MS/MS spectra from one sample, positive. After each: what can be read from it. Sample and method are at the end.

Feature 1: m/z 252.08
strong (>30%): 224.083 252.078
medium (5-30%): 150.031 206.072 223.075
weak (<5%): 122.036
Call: Reads as calcium adduct ion (CaC15H16O+).

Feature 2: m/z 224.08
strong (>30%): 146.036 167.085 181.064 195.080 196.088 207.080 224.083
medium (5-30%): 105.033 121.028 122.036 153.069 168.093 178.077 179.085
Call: Reads as calcium adduct ion (CaC9H16N2O2+).

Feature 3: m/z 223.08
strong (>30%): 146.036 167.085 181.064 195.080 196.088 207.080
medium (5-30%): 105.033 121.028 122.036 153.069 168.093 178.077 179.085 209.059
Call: Reads as calcium adduct ion (CaC14H15+).

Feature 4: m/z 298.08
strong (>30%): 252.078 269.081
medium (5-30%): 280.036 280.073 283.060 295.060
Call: No annotation.

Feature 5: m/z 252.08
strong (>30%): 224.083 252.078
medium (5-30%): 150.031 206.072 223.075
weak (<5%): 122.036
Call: Reads as calcium adduct ion (CaC15H16O+).

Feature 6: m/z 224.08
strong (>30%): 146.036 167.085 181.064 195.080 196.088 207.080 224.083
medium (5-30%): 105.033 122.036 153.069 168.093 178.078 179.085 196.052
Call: Reads as calcium adduct ion (CaC9H16N2O2+).

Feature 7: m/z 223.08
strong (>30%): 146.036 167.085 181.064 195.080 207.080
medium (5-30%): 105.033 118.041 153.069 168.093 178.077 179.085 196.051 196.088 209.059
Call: Reads as calcium adduct ion (CaC14H15+).

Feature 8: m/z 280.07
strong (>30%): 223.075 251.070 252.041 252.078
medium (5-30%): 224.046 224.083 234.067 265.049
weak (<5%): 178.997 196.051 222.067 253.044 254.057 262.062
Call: No annotation.

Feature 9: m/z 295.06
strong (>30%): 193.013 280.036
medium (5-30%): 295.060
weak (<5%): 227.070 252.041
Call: Not annotated.

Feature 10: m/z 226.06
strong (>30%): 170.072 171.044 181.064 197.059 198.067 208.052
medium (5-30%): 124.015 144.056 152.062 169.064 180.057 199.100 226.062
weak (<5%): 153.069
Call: Unknown.

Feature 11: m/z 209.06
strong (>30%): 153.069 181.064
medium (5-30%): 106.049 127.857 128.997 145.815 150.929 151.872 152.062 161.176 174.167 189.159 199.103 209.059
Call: By mass alone: 106.049 C3H8NO3+.

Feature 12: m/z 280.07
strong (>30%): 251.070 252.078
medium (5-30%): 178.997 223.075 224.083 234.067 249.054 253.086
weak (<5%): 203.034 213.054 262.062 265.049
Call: No confident match or formula.

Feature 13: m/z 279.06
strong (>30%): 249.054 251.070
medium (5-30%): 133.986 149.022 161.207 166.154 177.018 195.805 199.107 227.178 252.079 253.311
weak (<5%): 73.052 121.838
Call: Not annotated.

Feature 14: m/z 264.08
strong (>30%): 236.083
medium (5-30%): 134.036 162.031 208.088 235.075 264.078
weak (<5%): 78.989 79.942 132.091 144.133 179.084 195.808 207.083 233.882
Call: No annotation.

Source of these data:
MS platform: LTQ Orbitrap
Run type: standard
Extract: 75% methanol with 0.1% formic acid
Material: polyphenol standard compound
Title: MSn study of polyphenol standards
Keywords: Reference compounds, Standards, Polyphenols, Flavonoids, MSn fragmentation, Spectral trees
Accession: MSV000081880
